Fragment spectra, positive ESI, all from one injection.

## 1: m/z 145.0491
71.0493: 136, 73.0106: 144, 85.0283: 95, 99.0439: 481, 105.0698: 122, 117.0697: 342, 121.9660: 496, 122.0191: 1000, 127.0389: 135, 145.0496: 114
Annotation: Composition C6H9O4+; not identified further. Retention 9.9 min.

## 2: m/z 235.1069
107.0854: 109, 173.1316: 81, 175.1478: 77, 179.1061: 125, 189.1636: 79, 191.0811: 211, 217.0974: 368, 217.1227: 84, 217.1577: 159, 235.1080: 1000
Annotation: [M+H]+ of C12H14N2O3; best candidate, uncertain: 4-(2-hydroxyethyl)-6,7-dimethyl-1H-quinoxaline-2,3-dione, Cc1cc2[nH]c(=O)c(=O)n(CCO)c2cc1C. This scan alone may not settle the call. (p = 0.50). Retention 10.4 min.
Fragment ions: 107.0854: C8H11+ (loss of C4H4N2O3); 179.1061: C11H15O2+ (loss of CN2O); 191.0811: C10H11N2O2+ (loss of C2H4O); 217.0974: C12H13N2O2+ (loss of H2O); 235.1080: C12H15N2O3+ precursor
Chance of each structure for C12H14N2O3 [M+H]+: 4-(2-hydroxyethyl)-6,7-dimethyl-1H-quinoxaline-2,3-dione, Cc1cc2[nH]c(=O)c(=O)n(CCO)c2cc1C: 50%; other: 50%

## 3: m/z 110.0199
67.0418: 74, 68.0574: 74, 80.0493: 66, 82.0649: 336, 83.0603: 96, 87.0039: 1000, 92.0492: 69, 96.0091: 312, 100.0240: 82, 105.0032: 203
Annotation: Probably not a sample metabolite as such: magnesium adduct ion, MgC2H4N3O+. This scan alone may not settle the call. (p = 0.90). Retention 10.5 min.

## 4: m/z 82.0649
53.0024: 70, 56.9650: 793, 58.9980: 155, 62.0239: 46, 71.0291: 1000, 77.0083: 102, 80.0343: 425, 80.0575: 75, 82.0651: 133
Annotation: Composition C5H8N+; not identified further. Another ion of the same compound would help confirm this. Much of the strong signal is not assigned to this ion. Retention 10.4 min.

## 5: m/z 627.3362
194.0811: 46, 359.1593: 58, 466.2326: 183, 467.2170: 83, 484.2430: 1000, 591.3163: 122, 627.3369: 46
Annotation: Ion C33H47N4O8+, likely [M+H]+ of C33H46N4O8; structure open. Likely class: Tetrapyrroles and derivatives. (p = 0.79). Retention 10.7 min.
Fragment ions: 194.0811: C10H12NO3+; 359.1593: C19H23N2O5+; 466.2326: C26H32N3O5+ (loss of C7H15NO3); 467.2170: C26H31N2O6+ (loss of C7H16N2O2); 484.2430: C26H34N3O6+ (loss of C7H13NO2); 591.3163: C33H43N4O6+ (loss of 2 H2O); 627.3369: C33H47N4O8+ precursor

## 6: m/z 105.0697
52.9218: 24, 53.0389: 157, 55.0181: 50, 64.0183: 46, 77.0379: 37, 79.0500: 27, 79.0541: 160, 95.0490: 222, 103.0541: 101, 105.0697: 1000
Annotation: Composition C8H9+; not identified further. Retention 10.6 min.

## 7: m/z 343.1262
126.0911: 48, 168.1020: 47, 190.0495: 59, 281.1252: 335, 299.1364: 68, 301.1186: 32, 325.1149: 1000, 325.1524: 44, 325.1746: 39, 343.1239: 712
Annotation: Tentative composition C16H20N2NaO5+. Another ion of the same compound would help confirm this. (p = 0.67). Retention 10.5 min.
Fragment ions: 126.0911: C7H12NO+; 168.1020: C9H14NO2+ (loss of C7H6NNaO3); 190.0495: C10H8NO3+ (loss of C6H12NNaO2); 281.1252: C15H18N2NaO2+ (loss of CH2O3); 299.1364: C15H20N2NaO3+ (loss of CO2); 325.1149: C16H18N2NaO4+ (loss of H2O); 343.1239: C16H20N2NaO5+ precursor

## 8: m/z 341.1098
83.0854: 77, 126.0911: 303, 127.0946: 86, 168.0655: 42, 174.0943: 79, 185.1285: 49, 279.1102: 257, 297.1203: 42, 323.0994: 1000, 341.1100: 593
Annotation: Neutral losses: H2O to 323.0994. Tentative formulas, best first: C16H18N2NaO5+, score 0.77; C13H22KN2O6+, score 0.11; C12H22ClN2O7+, score 0.08. Top candidate: [M+Na]+ of C16H18N2O5. Assuming C16H18N2NaO5+: assigned ions: 323.0994 C16H16N2NaO4+, 297.1203 C15H18N2NaO3+, 279.1102 C15H16N2NaO2+, 168.0655 C8H10NO3+, 126.0911 C7H12NO+, 83.0854 C6H11+. Retention 10.7 min.

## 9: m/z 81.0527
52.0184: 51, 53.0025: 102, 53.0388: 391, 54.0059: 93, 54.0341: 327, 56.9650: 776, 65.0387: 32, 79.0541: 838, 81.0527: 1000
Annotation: No annotation. Retention 10.1 min.

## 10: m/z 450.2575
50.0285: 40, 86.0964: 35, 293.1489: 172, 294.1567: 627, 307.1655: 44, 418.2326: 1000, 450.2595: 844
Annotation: Tentative composition C23H36N3O6+. (p = 0.79). Retention 10.2 min.
Fragment ions: 293.1489: C15H21N2O4+ (loss of C8H15NO2); 294.1567: C15H22N2O4+•; 307.1655: C16H23N2O4+ (loss of C7H13NO2); 418.2326: C22H32N3O5+ (loss of CH4O); 450.2595: C23H36N3O6+ precursor

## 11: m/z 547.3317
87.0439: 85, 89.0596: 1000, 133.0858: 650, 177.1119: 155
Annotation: [M+H]+ of C24H50O13, probably dodecaethylene glycol, OCCOCCOCCOCCOCCOCCOCCOCCOCCOCCOCCOCCO. Likely class: Organooxygen compounds. (p = 0.84). Retention 10.1 min.
Fragment ions: 87.0439: C4H7O2+; 89.0596: C4H9O2+ (*CCOCCO); 133.0858: C6H13O3+ (*CCOCCOCCO); 177.1119: C8H17O4+ (*CCOCCOCCOCCO)
Chance of each structure for C24H50O13 [M+H]+: dodecaethylene glycol, OCCOCCOCCOCCOCCOCCOCCOCCOCCOCCOCCOCCO: 84%; other: 16%

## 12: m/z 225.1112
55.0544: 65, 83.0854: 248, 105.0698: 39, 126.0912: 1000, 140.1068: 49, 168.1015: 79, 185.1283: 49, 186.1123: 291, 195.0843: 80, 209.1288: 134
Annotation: Tentative composition C12H17O4+. This scan alone may not settle the call. Much of the strong signal is not assigned to this ion. Retention 10.2 min.

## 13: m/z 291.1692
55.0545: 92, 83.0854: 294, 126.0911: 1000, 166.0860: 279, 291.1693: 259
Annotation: Tentative composition C16H23N2O3+. (p = 0.68). Retention 10.7 min.
Fragment ions: 55.0545: C4H7+; 83.0854: C6H11+; 126.0911: C7H12NO+ (loss of C9H11NO2); 166.0860: C9H12NO2+ (loss of C7H11NO); 291.1693: C16H23N2O3+ precursor

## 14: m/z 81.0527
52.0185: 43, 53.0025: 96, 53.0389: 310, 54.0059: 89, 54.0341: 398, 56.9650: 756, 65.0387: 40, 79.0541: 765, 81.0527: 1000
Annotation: No confident match or formula. Retention 10.5 min.

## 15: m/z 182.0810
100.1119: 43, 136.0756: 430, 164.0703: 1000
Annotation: Ion C9H12NO3+, likely [M+H]+ of C9H11NO3; structure open. (p = 0.86). Retention 10.5 min.
Fragment ions: 136.0756: C8H10NO+ (loss of CH2O2); 164.0703: C9H10NO2+ (loss of H2O)
Chance of each structure for C9H11NO3 [M+H]+: Tyrosine, NC(Cc1ccc(O)cc1)C(=O)O: 13%; other: 87%

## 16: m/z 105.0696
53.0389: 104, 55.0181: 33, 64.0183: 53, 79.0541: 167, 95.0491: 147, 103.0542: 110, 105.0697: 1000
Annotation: Composition C8H9+; not identified further. Possibly formed in the source. Retention 9.9 min.

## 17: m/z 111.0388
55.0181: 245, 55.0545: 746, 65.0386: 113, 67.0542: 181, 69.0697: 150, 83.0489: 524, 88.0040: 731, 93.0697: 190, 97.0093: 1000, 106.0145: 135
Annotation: Unknown. Retention 10.3 min.

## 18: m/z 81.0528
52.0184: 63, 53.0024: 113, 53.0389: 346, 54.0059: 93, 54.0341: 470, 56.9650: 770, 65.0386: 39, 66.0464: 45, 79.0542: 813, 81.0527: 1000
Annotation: No annotation. Retention 10.6 min.

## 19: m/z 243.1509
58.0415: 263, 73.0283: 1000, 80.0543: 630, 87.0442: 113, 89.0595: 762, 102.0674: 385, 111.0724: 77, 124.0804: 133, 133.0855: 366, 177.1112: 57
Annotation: Unknown. Retention 10.3 min.

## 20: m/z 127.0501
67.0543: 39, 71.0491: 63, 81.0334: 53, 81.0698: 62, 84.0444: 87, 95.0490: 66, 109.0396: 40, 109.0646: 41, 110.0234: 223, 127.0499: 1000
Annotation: [M+H]+ of C5H6N2O2, probably Thymine, Cc1cnc(O)nc1O. Likely class: Diazines. (p = 0.85). Retention 10.5 min.
Fragment ions: 71.0491: C4H7O+ (loss of CN2O); 84.0444: C4H6NO+ (loss of HNCO); 109.0396: C5H5N2O+ (loss of H2O); 110.0234: C5H4NO2+ (loss of NH3); 127.0499: C5H7N2O2+ precursor
Chance of each structure for C5H6N2O2 [M+H]+: Thymine, Cc1cnc(O)nc1O: 85%; other: 15%

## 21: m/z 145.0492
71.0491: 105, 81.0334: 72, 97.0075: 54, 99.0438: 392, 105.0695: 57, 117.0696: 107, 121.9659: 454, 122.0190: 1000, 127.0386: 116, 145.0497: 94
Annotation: Composition C6H9O4+; not identified further. Much of the strong signal is not assigned to this ion. Retention 10.4 min.

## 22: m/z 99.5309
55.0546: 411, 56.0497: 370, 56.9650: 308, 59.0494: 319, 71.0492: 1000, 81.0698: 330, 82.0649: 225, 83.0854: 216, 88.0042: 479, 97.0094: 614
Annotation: No annotation. Retention 10.1 min.

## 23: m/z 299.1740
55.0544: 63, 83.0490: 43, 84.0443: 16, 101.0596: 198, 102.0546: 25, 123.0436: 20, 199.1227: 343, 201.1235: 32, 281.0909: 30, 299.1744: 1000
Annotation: By mass alone: 123.0436 C7H7O2+, 102.0546 C4H8NO2+, 101.0596 C5H9O2+, 83.0490 C5H7O+, 55.0544 C4H7+. Tentative formulas, best first: C18H23N2O2+, score 0.14. Retention 10.6 min.

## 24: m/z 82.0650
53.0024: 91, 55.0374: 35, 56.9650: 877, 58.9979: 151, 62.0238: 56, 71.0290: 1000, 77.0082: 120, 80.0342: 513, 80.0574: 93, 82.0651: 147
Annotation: Composition C5H8N+; not identified further. Another ion of the same compound would help confirm this. Much of the strong signal is not assigned to this ion. Retention 10.7 min.

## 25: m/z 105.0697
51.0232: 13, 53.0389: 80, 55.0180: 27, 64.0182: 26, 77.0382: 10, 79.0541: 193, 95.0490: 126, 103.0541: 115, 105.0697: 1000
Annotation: Composition C8H9+; not identified further. Retention 10.4 min.

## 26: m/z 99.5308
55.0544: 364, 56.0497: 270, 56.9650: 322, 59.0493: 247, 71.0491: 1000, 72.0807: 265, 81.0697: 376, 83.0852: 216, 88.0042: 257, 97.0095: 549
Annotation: Unassigned. Retention 10.3 min.

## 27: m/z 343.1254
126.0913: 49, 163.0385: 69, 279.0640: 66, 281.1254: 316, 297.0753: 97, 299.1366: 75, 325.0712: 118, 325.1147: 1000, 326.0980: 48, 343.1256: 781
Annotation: Tentative composition C16H20N2NaO5+. Another ion of the same compound would help confirm this. (p = 0.61). Retention 10.8 min.
Fragment ions: 126.0913: C7H12NO+; 163.0385: C9H7O3+ (loss of C7H13N2NaO2); 281.1254: C15H18N2NaO2+ (loss of CH2O3); 299.1366: C15H20N2NaO3+ (loss of CO2); 325.1147: C16H18N2NaO4+ (loss of H2O); 343.1256: C16H20N2NaO5+ precursor

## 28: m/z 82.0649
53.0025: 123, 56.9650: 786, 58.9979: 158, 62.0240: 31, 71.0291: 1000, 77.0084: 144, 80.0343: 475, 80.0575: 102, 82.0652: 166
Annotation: Composition C5H8N+; not identified further. Another ion of the same compound would help confirm this. Much of the strong signal is not assigned to this ion. Retention 9.9 min.

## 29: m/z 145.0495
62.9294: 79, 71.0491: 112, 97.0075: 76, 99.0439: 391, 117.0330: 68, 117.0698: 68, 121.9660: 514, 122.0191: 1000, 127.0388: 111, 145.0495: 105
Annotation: Composition C6H9O4+; not identified further. Much of the strong signal is not assigned to this ion. Retention 10.6 min.

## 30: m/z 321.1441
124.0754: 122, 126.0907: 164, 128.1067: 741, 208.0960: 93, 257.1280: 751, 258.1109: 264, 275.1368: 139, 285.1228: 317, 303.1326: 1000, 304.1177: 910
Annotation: Composition C16H21N2O5+; not identified further. This scan alone may not settle the call. (p = 0.94). Retention 10.8 min.
Fragment ions: 124.0754: C7H10NO+ (loss of C9H11NO4); 126.0907: C7H12NO+ (loss of C9H9NO4); 128.1067: C7H14NO+ (loss of C9H7NO4); 208.0960: C11H14NO3+ (loss of C5H7NO2); 257.1280: C15H17N2O2+ (loss of CH2O2 + H2O); 285.1228: C16H17N2O3+ (loss of 2 H2O); 303.1326: C16H19N2O4+ (loss of H2O); 304.1177: C16H18NO5+ (loss of NH3)

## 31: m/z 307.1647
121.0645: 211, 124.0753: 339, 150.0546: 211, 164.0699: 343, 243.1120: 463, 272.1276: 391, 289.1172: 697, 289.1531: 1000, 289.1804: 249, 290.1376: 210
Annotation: Tentative composition C16H23N2O4+. (p = 0.84). Retention 10.7 min.
Fragment ions: 121.0645: C8H9O+ (loss of C8H14N2O3); 124.0753: C7H10NO+ (loss of C9H13NO3); 150.0546: C8H8NO2+ (loss of C8H15NO2); 164.0699: C9H10NO2+ (loss of C7H13NO2); 243.1120: C14H15N2O2+ (loss of C2H8O2); 272.1276: C16H18NO3+ (loss of H2O + NH3); 289.1531: C16H21N2O3+ (loss of H2O); 290.1376: C16H20NO4+ (loss of NH3)

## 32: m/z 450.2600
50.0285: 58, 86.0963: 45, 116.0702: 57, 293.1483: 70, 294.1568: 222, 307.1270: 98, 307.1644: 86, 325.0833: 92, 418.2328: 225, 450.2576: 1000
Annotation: Tentative composition C23H36N3O6+. This scan alone may not settle the call. (p = 0.76). Retention 10.4 min.
Fragment ions: 86.0963: C5H12N+; 116.0702: C5H10NO2+; 293.1483: C15H21N2O4+ (loss of C8H15NO2); 294.1568: C15H22N2O4+•; 307.1644: C16H23N2O4+ (loss of C7H13NO2); 418.2328: C22H32N3O5+ (loss of CH4O); 450.2576: C23H36N3O6+ precursor

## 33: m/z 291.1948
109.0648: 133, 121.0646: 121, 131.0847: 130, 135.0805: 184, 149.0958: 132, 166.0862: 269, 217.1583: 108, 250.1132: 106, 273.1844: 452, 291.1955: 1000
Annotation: Neutral losses: H2O to 273.1844. By mass alone: 149.0958 C10H13O+, 135.0805 C9H11O+, 131.0847 C10H11+, 121.0646 C8H9O+, 109.0648 C7H9O+. Retention 10.3 min.

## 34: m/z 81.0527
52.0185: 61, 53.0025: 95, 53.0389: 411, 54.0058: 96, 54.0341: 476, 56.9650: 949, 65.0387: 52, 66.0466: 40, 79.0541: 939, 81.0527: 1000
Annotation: No confident match or formula. Retention 10.7 min.

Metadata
Organism or sample type: Homo sapiens
Run details: treatment: vegan diet; method: LC-MS/MS positive, data-dependent MS2 setting IE2; material: stool; extract: wet
Project: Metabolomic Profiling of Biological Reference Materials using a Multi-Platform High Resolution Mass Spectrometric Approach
